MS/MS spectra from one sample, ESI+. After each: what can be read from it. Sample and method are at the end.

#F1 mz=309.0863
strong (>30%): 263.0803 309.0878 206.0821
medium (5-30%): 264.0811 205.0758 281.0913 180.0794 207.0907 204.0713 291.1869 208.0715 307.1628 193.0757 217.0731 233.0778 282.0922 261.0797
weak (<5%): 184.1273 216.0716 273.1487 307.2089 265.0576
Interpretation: C17H13N2O4+; most likely C17H12N2O4 as [M+H]+. No structure assigned. (p = 0.87). Retention 3.9 min.
Chance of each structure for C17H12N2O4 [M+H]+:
- Flazin, O=C(O)c1cc2c([nH]c3ccccc32)c(-c2ccc(CO)o2)n1: 49%
- something else: 51%
Peak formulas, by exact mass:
- 193.0757: C13H9N2+ (loss of C4H4O4)
- 205.0758: C14H9N2+ (loss of C3H4O4)
- 207.0907: C14H11N2+ (loss of C3H2O4)
- 263.0803: C16H11N2O2+ (loss of CH2O2)
- 281.0913: C16H13N2O3+ (loss of CO)
- 309.0878: C17H13N2O4+ (precursor)

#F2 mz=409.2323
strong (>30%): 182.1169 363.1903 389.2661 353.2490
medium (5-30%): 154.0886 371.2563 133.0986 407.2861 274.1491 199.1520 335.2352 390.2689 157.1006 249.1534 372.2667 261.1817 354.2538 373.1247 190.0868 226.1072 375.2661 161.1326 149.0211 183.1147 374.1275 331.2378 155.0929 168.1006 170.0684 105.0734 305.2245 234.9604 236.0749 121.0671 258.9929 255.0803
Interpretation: Neutral losses: C2H6O to 363.1903. Low-mass fragments fit 161.1326 C12H17+, 157.1006 C12H13+. Retention 3.9 min.

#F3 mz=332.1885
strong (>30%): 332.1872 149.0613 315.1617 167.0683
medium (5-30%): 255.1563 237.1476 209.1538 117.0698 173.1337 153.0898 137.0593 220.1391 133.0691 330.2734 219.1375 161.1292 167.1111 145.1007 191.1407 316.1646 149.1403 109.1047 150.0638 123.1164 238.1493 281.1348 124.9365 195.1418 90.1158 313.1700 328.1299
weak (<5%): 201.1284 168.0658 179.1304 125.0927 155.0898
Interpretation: Neutral losses: NH3 to 315.1617. Low-mass fragments fit 145.1007 C11H13+, 123.1164 C9H15+, 117.0698 C9H9+. Retention 3.9 min.

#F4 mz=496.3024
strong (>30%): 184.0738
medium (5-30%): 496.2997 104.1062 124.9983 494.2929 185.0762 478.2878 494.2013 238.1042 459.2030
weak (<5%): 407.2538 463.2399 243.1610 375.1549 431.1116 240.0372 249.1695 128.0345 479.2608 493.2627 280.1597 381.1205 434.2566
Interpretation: Probably PC 15:0, C23H46NO8P, as [M+H]+. (p = 0.75). Retention 4.0 min.
Peak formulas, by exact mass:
- 104.1062: C5H14NO+
- 128.0345: C5H6NO3+
- 184.0738: C5H15NO4P+
- 249.1695: C12H25O5+
- 407.2538: C20H40O6P+ (loss of C3H7NO2)

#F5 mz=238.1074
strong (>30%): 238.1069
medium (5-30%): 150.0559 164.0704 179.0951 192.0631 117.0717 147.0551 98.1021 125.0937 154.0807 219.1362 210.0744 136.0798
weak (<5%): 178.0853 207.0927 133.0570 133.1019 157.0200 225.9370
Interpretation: Ion formula probably C12H16NO4+. This spectrum alone may not be enough to confirm it. Retention 4.0 min.

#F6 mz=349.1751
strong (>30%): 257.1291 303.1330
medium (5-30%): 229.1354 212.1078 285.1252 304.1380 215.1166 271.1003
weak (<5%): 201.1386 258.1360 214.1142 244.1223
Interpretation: Ion formula probably C18H25N2O5+. Retention 4.0 min.

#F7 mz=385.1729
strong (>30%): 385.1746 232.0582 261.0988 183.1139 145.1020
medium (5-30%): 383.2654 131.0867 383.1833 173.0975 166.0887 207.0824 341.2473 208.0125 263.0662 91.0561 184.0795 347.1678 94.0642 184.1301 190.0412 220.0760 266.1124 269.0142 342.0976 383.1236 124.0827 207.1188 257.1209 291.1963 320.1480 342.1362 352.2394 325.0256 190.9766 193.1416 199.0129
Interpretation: Ion formula probably C19H26N2NaO5+. Another ion of the same compound would help confirm this. Retention 4.0 min.

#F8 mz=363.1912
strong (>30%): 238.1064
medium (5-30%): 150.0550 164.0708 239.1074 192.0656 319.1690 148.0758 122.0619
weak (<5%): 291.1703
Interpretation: Ion formula probably C19H27N2O5+. (p = 0.51). Retention 4.0 min.
Peak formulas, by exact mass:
- 148.0758: C9H10NO+
- 150.0550: C8H8NO2+
- 164.0708: C9H10NO2+ (loss of C10H17NO3)
- 192.0656: C10H10NO3+ (loss of C9H17NO2)
- 238.1064: C12H16NO4+ (loss of C7H11NO)
- 291.1703: C16H23N2O3+ (loss of C3H4O2)

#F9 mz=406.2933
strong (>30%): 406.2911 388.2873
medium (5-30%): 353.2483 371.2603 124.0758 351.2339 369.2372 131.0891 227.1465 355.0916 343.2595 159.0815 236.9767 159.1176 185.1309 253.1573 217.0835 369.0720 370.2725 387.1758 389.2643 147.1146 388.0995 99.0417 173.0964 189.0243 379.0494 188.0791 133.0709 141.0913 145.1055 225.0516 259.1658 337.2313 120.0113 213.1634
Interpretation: Neutral losses: 2 H2O to 370.2725. Low-mass fragments fit 141.0913 C8H13O2+, 124.0758 C7H10NO+. Retention 4.0 min.

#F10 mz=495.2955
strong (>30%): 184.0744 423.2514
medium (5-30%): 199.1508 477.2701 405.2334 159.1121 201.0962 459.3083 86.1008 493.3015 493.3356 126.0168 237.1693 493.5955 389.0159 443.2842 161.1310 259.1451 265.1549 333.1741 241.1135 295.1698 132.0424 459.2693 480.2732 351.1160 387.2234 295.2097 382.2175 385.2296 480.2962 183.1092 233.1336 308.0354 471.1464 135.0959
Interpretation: Low-mass fragments fit 159.1121 C7H15N2O2+. Retention 4.0 min.

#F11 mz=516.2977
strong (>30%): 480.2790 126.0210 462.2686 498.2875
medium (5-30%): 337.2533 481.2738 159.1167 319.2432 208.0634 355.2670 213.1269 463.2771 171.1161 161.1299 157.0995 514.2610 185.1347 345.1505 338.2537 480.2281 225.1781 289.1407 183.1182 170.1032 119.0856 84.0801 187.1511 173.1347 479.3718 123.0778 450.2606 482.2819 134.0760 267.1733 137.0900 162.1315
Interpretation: The ion is C26H46NO7S+. Retention 4.0 min.

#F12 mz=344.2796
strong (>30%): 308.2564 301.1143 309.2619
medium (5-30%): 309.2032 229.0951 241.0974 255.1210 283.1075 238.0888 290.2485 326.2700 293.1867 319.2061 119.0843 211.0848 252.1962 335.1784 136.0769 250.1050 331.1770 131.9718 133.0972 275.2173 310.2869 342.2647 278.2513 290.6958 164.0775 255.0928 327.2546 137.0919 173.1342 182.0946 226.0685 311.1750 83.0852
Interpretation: The ion is C19H38NO4+. Much of the strong signal is not assigned to this ion. Retention 4.1 min.

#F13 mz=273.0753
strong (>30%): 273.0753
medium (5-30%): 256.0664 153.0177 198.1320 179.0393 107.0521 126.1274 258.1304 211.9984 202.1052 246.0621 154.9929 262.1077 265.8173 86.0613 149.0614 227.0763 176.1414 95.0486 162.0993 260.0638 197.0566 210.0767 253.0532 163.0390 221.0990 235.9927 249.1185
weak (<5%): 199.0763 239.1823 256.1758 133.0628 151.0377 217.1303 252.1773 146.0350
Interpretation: Ion formula probably C15H13O5+. Retention 4.1 min.

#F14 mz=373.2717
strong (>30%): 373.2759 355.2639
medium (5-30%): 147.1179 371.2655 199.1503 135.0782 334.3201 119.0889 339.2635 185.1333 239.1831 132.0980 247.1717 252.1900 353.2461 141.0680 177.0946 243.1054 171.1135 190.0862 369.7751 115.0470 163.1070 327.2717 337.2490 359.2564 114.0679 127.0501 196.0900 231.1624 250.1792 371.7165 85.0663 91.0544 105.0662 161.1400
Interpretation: Low-mass fragments fit 163.1070 C6H15N2O3+, 161.1400 C6H17N4O+, 127.0501 C5H7N2O2+, 105.0662 C3H9N2O2+, 91.0544 C7H7+. Often a marker: 91.0544 (benzyl or tropylium); isomers are possible. Retention 4.1 min.

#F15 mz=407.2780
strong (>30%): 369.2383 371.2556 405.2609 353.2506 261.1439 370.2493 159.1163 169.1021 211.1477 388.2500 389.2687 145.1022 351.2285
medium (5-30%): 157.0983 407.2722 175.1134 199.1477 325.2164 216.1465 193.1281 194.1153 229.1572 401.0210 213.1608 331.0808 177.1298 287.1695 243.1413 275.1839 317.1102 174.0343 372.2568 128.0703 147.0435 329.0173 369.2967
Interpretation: Ion formula probably C24H39O5+. Retention 4.2 min.

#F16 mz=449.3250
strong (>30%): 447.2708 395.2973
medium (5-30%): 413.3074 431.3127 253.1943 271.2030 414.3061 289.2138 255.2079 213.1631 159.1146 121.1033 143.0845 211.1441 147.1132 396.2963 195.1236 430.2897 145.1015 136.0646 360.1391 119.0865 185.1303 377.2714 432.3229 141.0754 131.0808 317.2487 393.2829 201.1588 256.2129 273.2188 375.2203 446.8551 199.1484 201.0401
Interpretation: The ion is C27H45O5+. Retention 4.2 min.

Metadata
Organism: Mus musculus
Acquired on: Bruker impact HD (Q-TOF)
Study design: Untargeted metabolomics of maternal and fetal samples from mice at embryonic day 15.5 in a maternal immune stimulation (MIA) pregnancy model.
Time: embryonic day 15.5
Dataset: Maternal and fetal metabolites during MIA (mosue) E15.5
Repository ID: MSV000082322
